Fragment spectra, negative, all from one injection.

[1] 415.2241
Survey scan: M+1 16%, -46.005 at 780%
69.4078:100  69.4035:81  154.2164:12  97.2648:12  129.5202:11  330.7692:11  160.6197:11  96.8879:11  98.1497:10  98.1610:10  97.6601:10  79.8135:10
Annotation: Tentative composition C23H31N2O5-. Another ion of the same compound would help confirm this. Some main peaks are unassigned, so the spectrum may be mixed. Elutes at 12.7 min. CE 21.5.

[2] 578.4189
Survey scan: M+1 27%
578.4193:100 [precursor]  381.3741:64 [C25H49O2-]  80.0856:4  167.9171:4  99.0308:3
Annotation: Tentatively the lipid LPE 25:0 (C30H62NO7P, [M-H]-). (p = 0.51). Elutes at 12.8 min. CE 21.5.

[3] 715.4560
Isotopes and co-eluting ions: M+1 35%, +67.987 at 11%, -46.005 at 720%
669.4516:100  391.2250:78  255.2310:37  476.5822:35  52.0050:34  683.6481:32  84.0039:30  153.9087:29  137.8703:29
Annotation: Tentative composition C38H68O10P-. Elutes at 12.8 min. CE 21.5.

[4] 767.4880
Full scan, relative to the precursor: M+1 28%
279.2330:100 [C18H31O2-]  280.2364:67  505.3133:6 [C22H50O10P-]  504.3094:3
Annotation: Tentative composition C42H72O10P-. Elutes at 12.7 min. CE 21.5.

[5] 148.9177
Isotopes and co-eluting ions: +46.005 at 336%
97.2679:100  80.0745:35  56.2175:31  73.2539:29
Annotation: Likely inorganic or metal-containing ion. This scan alone may not settle the call. (p = 0.78). Elutes at 12.7 min. CE 21.5.

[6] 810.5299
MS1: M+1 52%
279.2330:100 [C18H31O2-]  810.5294:56 [precursor]  112.9842:9  548.2994:4  764.4879:3  90.0616:3
Annotation: Likely the lipid PS 38:4 (C44H78NO10P, [M-H]-). (p = 0.86). Elutes at 12.7 min. CE 21.5.

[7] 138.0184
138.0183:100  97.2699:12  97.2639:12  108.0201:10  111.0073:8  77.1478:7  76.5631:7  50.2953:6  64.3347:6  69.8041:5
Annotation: Likely inorganic or metal-containing ion. This scan alone may not settle the call. (p = 0.77). Elutes at 12.7 min. CE 21.5.

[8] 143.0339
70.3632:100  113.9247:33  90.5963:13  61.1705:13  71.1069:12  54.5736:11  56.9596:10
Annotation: Likely inorganic or metal-containing ion. This scan alone may not settle the call. (p = 0.78) The spectrum may be mixed. Elutes at 12.7 min. CE 21.5.

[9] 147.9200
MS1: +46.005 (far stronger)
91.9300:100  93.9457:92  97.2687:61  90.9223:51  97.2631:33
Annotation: Likely inorganic or metal-containing ion. This scan alone may not settle the call. (p = 0.78). Elutes at 12.8 min. CE 21.5.

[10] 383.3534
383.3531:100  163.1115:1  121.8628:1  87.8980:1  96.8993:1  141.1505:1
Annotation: Composition C24H47O3-; not identified further. This scan alone may not settle the call. The spectrum may be mixed. Elutes at 12.8 min. CE 21.5.

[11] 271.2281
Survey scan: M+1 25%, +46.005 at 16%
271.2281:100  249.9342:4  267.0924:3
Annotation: Tentative composition C16H31O3-. This scan alone may not settle the call. Elutes at 12.6 min. CE 21.5.

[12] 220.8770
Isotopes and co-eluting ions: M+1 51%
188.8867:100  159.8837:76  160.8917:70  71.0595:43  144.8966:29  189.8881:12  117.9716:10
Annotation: Likely inorganic or metal-containing ion. (p = 0.80). Elutes at 12.8 min. CE 21.5.

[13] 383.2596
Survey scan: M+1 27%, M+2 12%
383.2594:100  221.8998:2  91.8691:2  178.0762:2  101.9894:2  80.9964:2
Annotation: Tentative composition C25H35O3-. This scan alone may not settle the call. Elutes at 12.7 min. CE 21.5.

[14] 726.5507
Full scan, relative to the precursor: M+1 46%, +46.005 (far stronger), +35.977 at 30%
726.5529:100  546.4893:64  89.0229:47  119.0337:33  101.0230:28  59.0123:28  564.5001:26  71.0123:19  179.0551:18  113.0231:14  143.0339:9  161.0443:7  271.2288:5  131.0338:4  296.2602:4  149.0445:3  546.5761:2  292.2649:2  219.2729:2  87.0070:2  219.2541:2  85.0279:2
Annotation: Tentative composition C41H76NO9-. Elutes at 12.7 min. CE 21.5.

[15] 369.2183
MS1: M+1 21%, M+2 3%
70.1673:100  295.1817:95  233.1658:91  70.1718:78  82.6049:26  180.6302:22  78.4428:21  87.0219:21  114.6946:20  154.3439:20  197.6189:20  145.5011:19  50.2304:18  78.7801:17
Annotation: Tentative composition C22H29N2O3-. This scan alone may not settle the call. Some main peaks are unassigned, so the spectrum may be mixed. Elutes at 12.7 min. CE 21.5.

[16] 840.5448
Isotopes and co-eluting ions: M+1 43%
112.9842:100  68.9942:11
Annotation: Tentative composition C43H77F3NO11-. Another ion of the same compound would help confirm this. Elutes at 12.7 min. CE 21.5.

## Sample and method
Source: Solanum lycopersicum
Instrument: Thermo Q Exactive Plus Orbitrap
Extract: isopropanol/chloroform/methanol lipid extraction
Material: roots
Treatment: control (no waterlogging)
Strain: Moneymaker
Method: C30 reversed phase, negative mode
Run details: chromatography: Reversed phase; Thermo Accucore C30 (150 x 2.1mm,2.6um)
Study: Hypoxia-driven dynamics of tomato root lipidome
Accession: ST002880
